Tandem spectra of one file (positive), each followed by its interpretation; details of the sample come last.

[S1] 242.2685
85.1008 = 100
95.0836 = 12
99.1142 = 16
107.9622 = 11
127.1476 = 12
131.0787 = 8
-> Unknown. tR 7.1 min.

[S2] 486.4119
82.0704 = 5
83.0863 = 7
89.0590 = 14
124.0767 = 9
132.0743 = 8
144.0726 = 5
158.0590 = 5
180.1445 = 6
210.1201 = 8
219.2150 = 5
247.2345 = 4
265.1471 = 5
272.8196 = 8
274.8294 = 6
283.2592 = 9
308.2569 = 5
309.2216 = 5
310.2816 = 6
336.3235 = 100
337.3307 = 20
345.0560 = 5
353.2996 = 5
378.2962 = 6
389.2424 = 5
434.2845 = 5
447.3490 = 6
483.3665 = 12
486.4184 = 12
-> Candidate ion formulas, none certain: C28H56NO5+ 0.13. Low-mass fragments fit 89.0590 C4H9O2+. tR 7.4 min.

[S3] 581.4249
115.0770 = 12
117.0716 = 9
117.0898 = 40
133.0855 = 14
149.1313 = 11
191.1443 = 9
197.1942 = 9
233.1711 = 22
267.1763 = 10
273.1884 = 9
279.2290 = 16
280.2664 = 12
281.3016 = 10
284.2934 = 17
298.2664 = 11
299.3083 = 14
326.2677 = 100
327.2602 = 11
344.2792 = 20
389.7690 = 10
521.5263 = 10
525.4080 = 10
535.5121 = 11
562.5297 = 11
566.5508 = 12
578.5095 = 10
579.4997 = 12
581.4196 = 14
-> Tentative composition C30H61O10+. A better scan would help confirm this. tR 9.0 min.

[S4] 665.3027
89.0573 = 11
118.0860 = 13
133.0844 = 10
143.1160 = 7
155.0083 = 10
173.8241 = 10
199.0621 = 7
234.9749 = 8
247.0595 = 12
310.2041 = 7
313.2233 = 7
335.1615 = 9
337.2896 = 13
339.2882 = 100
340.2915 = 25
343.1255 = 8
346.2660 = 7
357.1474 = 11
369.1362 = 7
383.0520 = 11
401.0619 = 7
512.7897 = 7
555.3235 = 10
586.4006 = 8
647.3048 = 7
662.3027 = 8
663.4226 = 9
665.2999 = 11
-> Low-mass fragments fit 118.0860 C5H12NO2+. tR 5.1 min.

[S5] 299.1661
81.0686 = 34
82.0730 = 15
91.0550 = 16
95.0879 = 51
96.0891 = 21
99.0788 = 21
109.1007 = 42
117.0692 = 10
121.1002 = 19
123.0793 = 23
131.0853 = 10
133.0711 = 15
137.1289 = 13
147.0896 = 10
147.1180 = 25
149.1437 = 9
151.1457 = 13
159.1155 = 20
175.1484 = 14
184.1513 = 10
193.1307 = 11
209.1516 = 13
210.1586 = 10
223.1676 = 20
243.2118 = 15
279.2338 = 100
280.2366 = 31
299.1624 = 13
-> Low-mass fragments fit 123.0793 C8H11O+, 109.1007 C8H13+, 81.0686 C6H9+. tR 4.9 min.

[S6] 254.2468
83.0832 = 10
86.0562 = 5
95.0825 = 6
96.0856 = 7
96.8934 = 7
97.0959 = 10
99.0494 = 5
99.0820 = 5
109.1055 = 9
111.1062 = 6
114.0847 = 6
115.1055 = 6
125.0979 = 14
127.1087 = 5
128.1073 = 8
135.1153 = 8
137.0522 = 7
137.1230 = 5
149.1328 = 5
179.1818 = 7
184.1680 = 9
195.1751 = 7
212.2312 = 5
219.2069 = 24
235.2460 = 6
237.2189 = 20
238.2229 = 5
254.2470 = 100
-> Tentative composition C16H32NO+. tR 6.5 min.

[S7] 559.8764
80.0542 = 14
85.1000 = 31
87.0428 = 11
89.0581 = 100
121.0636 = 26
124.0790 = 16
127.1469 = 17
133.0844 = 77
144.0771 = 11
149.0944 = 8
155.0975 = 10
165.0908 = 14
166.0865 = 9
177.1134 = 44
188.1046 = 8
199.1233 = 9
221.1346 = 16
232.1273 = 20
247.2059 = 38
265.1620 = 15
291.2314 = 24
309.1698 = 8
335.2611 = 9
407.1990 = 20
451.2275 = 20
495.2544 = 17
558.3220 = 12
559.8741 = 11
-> Low-mass fragments fit 127.1469 C9H19+, 87.0428 C4H7O2+, 85.1000 C6H13+. tR 6.2 min.

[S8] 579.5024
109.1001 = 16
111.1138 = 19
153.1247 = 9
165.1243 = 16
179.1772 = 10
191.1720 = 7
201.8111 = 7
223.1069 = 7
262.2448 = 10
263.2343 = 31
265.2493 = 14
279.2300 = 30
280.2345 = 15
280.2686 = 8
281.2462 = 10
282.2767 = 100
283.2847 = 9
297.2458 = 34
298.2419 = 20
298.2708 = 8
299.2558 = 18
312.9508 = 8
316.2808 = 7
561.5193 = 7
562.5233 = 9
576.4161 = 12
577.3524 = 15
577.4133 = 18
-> Low-mass fragments fit 109.1001 C8H13+. tR 9.3 min.

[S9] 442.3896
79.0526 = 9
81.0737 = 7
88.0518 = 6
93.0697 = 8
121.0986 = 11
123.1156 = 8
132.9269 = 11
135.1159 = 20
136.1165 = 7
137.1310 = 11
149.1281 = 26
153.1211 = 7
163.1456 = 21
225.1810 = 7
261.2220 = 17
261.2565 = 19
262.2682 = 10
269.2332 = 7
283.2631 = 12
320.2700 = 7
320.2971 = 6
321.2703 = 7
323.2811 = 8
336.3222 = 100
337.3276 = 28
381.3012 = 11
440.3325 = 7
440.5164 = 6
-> Candidate ion formulas, none certain: C26H52NO4+ 0.14. Low-mass fragments fit 137.1310 C10H17+, 135.1159 C10H15+, 123.1156 C9H15+. tR 7.5 min.

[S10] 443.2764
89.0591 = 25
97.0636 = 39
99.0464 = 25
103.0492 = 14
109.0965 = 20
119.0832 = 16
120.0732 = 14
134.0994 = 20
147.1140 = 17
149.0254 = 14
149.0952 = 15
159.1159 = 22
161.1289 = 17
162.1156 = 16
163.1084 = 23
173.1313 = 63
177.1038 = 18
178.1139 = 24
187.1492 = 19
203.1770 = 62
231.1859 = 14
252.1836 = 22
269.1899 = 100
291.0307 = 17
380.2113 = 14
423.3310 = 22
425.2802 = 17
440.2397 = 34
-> Low-mass fragments fit 173.1313 C13H17+, 159.1159 C12H15+, 89.0591 C4H9O2+. Often a marker: 89.0591 (polyethylene glycol unit); isomers are possible. tR 5.7 min.

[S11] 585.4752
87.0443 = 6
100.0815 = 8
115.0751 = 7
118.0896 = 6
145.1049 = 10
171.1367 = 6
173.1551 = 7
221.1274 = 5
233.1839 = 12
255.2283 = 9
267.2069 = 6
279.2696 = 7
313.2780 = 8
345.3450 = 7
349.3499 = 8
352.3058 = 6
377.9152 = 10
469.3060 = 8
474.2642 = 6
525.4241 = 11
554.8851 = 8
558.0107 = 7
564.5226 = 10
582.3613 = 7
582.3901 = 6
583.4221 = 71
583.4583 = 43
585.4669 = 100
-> Low-mass fragments fit 171.1367 C10H19O2+, 115.0751 C6H11O2+. tR 8.9 min.

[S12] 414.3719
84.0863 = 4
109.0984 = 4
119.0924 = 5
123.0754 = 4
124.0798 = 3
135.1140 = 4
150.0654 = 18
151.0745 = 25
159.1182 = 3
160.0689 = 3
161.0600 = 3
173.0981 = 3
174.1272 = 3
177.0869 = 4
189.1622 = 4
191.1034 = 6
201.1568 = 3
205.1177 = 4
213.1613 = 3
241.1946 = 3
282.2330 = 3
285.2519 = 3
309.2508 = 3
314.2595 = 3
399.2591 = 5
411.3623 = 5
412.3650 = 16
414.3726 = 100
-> Low-mass fragments fit 151.0745 C9H11O2+. tR 9.4 min.

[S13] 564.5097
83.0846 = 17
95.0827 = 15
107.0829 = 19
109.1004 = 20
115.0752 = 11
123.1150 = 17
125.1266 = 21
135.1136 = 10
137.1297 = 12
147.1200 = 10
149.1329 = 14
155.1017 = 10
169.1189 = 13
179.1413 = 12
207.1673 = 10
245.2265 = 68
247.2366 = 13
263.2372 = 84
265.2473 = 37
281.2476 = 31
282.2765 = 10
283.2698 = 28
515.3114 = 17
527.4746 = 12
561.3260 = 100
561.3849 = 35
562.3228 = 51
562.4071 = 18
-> Low-mass fragments fit 123.1150 C9H15+, 109.1004 C8H13+, 83.0846 C6H11+. tR 10.3 min.

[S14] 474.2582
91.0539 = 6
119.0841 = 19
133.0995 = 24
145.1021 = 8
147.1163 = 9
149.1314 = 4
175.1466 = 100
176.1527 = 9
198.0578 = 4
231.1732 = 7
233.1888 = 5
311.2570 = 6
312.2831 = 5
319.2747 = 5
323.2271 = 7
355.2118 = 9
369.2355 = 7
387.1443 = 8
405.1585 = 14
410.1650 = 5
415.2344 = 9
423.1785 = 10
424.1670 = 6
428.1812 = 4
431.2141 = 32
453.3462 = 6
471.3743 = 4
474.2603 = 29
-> Tentatively the lipid LPE 16:1 (C21H42NO7P, [M+Na]+). Another ion of the same compound would help confirm this. tR 5.4 min.

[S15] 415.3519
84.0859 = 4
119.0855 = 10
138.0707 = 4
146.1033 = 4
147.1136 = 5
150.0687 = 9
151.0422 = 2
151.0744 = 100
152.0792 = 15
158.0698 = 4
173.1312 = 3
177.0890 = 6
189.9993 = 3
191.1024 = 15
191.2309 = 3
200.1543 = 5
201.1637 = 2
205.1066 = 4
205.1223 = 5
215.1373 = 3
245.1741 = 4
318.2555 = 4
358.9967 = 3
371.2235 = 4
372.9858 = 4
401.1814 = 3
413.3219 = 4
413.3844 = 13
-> Candidate ion formulas, none certain: C23H47N2O4+ 0.09. tR 9.4 min.

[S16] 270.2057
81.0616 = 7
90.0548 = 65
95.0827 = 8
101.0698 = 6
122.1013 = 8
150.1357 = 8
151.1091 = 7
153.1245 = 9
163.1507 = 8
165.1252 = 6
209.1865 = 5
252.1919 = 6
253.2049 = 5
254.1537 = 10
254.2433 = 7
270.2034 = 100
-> Ion C15H28NO3+, likely [M+H]+ of C15H27NO3; structure open. tR 5.3 min.

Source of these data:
Source: Homo sapiens
Acquired on: maXis impact HD
Material: stool (fecal swab)
Method: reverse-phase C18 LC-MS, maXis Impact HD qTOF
Extract: 90% ethanol-water
Dataset: American Gut Phase 1 - Metabolomics
Tags: human, stool, fecal, metabolome
MassIVE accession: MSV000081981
